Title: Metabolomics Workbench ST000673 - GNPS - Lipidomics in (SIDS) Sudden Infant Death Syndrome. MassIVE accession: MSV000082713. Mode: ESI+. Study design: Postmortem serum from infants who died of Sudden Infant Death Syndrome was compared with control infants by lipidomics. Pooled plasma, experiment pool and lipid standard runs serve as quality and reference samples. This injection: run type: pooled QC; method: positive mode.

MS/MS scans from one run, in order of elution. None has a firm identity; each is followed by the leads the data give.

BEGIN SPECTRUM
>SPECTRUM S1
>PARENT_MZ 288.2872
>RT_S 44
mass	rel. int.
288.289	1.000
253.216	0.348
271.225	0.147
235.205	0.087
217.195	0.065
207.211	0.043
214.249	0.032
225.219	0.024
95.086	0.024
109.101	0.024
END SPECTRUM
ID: Tentative composition C17H38NO2+.

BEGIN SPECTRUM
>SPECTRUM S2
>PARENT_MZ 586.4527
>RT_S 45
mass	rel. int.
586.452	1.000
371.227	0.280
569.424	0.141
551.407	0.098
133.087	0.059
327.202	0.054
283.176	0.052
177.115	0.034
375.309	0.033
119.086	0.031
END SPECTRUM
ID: Fragments with one fitting formula: 119.086 C9H11+.

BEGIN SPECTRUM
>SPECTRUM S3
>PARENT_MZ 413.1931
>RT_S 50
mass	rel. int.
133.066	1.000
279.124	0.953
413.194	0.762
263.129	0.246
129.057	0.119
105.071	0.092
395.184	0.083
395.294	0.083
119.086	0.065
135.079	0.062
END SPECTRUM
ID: Ion C24H29O6+, likely [M+H]+ of C24H28O6; structure open.

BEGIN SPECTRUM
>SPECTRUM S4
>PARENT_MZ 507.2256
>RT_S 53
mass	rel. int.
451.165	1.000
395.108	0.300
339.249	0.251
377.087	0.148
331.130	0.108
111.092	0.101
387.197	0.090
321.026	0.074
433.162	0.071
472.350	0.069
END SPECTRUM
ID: Neutral losses: C4H8 to 451.165. Fragments with one fitting formula: 111.092 C6H11N2+.

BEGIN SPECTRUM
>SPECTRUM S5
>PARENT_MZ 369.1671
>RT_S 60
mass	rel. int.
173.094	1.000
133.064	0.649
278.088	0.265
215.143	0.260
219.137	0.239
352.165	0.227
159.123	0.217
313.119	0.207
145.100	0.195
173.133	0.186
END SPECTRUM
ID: Assigned ions: 219.137 C14H19O2+, 215.143 C15H19O+, 173.133 C13H17+, 173.094 C10H14NaO+, 145.100 C11H13+, 133.064 C9H9O+. Tentative composition C20H26NaO5+.

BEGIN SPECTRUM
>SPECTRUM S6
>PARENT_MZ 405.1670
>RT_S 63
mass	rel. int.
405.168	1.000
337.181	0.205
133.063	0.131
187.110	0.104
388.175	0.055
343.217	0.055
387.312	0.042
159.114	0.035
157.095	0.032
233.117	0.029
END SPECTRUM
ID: Tentative composition C23H26NaO5+. Another ion of the same compound would help confirm this.

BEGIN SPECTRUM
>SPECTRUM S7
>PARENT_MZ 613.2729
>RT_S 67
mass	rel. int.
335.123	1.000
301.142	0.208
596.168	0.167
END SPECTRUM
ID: Formula candidates: C32H41N2O10+ (score 0.19, explains 68%).

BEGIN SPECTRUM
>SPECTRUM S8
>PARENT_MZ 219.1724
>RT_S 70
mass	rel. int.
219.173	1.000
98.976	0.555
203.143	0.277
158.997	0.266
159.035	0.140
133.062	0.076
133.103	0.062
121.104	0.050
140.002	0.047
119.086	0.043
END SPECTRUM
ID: Composition C15H23O+; not identified further. A better scan would help confirm this.

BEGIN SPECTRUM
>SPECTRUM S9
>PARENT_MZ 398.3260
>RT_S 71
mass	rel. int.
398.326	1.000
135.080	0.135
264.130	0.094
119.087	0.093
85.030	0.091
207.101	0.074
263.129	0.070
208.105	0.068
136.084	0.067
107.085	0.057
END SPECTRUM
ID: Tentative composition C23H44NO4+.

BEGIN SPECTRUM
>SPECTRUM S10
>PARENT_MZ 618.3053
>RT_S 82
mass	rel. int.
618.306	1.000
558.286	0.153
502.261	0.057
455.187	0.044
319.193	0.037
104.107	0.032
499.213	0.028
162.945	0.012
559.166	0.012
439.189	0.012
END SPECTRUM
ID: Neutral losses: C2H4O2 to 558.286. Fragments with one fitting formula: 104.107 C5H14NO+.

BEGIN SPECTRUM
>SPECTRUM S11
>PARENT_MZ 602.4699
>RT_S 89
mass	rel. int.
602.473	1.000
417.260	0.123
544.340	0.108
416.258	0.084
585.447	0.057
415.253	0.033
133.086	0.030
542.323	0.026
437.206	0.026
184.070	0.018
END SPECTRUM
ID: Neutral losses: NH3 to 585.447. Fragments with one fitting formula: 133.086 C6H13O3+.

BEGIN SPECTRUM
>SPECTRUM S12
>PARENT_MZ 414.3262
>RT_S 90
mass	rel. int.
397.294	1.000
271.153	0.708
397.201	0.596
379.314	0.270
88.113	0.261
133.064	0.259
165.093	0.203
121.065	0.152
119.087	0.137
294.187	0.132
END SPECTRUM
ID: Fragments with one fitting formula: 121.065 C8H9O+.

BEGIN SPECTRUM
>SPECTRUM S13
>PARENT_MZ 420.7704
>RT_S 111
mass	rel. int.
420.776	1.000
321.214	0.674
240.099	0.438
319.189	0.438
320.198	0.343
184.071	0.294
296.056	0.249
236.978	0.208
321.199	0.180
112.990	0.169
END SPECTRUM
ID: No annotation.

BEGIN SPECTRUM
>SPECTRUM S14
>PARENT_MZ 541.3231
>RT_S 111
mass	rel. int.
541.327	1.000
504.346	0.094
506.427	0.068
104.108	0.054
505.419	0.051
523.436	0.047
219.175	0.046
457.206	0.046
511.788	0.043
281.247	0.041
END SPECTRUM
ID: Fragments with one fitting formula: 104.108 C5H14NO+.

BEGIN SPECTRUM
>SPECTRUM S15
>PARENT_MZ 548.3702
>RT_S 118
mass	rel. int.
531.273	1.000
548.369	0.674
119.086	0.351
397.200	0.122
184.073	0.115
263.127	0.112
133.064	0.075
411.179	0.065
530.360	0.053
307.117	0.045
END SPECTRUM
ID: Composition C28H55NO7P+; not identified further.

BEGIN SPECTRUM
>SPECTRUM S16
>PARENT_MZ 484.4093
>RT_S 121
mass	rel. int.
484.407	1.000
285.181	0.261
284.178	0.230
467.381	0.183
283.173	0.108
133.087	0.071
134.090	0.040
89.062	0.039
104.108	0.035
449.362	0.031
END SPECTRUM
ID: Tentative composition C25H56NO7+. What was isolated is the M+2 isotope of that ion.

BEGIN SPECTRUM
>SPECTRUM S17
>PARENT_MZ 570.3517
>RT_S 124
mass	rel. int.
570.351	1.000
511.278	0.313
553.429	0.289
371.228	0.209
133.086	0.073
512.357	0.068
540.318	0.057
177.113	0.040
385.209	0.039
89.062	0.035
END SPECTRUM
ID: Neutral losses: C3H9N to 511.278. Ion C28H54NNaO7P+, likely [M+Na]+ of C28H54NO7P; structure open.

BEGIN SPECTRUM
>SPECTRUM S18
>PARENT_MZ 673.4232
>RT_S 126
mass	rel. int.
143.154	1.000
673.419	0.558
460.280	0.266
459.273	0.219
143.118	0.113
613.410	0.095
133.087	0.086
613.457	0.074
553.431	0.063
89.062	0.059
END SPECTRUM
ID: Fragments with one fitting formula: 143.154 C8H19N2+, 143.118 C7H15N2O+.

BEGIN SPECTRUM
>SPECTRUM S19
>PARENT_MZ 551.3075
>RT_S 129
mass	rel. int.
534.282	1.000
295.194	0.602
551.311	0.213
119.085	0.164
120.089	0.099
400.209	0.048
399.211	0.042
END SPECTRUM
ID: Neutral losses: NH3 to 534.282. Fragments with one fitting formula: 119.085 C9H11+.

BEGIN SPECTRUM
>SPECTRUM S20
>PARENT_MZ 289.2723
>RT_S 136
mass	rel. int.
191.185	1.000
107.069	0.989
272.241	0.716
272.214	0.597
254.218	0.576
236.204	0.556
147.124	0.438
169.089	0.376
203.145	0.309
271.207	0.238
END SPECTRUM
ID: Tentative composition C17H37O3+. The call may need more than this one scan.

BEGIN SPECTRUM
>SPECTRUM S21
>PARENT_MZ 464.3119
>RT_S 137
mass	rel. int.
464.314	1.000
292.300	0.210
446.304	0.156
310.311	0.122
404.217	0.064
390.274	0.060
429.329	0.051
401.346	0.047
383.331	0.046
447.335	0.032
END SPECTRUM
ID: Neutral losses: H2O to 446.304. Likely the lipid LPE O-18:2 (C23H46NO6P, [M+H]+).

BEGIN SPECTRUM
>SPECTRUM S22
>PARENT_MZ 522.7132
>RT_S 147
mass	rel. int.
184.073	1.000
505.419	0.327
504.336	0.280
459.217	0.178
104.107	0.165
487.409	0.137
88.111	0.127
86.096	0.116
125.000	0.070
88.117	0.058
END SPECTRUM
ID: Fragments with one fitting formula: 104.107 C5H14NO+, 88.111 C5H14N+, 86.096 C5H12N+.

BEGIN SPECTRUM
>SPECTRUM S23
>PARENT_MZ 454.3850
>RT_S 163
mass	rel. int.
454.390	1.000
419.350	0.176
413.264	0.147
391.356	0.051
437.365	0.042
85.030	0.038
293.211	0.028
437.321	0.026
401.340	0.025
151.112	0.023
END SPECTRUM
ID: Neutral losses: H2O + NH3 to 419.350. Fragments with one fitting formula: 151.112 C10H15O+.

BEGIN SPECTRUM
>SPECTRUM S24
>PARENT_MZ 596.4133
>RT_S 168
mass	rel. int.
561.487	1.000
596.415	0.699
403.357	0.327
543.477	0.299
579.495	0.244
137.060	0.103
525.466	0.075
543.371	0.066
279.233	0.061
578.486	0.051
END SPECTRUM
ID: Tentative composition C33H58NO8+. Much of the strong signal is not assigned to this ion.

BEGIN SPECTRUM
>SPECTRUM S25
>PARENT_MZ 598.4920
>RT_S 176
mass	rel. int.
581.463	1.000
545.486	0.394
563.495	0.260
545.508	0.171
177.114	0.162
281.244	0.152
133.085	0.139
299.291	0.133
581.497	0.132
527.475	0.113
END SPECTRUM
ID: [M+NH4]+ of C31H64O9; a weak lead is CCCCCCCCCCCCCCCOCCOCCOCCOCCOCCOCCOCCOCCO or something close to it.

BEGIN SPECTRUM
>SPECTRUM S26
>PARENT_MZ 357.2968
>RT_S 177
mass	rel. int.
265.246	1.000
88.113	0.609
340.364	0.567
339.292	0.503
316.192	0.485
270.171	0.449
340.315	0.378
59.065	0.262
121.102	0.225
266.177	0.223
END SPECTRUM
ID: Composition C21H41O4+; not identified further. A better scan would help confirm this.

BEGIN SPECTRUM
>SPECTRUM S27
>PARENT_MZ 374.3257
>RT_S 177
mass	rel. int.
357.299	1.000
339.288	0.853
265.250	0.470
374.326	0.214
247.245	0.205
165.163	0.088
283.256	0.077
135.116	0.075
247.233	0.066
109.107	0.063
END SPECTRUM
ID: Neutral losses: NH3 to 357.299, H2O + NH3 to 339.288. Tentative composition C21H44NO4+. Another ion of the same compound would help confirm this.

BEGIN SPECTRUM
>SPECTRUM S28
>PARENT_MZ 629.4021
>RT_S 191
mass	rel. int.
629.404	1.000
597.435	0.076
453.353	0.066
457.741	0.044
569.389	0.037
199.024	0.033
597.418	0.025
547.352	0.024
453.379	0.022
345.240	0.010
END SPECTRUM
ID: Composition C35H58NaO8+; not identified further. Another ion of the same compound would help confirm this.

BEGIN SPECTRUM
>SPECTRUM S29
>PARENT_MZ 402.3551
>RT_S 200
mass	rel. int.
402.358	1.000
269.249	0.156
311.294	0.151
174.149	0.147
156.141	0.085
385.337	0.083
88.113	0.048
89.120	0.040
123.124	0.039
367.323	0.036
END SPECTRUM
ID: Neutral losses: C3H9NO2 to 311.294. Fragments with one fitting formula: 174.149 C9H20NO2+.

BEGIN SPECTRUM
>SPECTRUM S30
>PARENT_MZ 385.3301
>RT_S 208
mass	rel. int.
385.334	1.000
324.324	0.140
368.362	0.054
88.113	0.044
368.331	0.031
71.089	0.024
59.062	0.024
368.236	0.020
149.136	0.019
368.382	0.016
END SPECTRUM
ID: Fragments with one fitting formula: 88.113 C5H14N+.
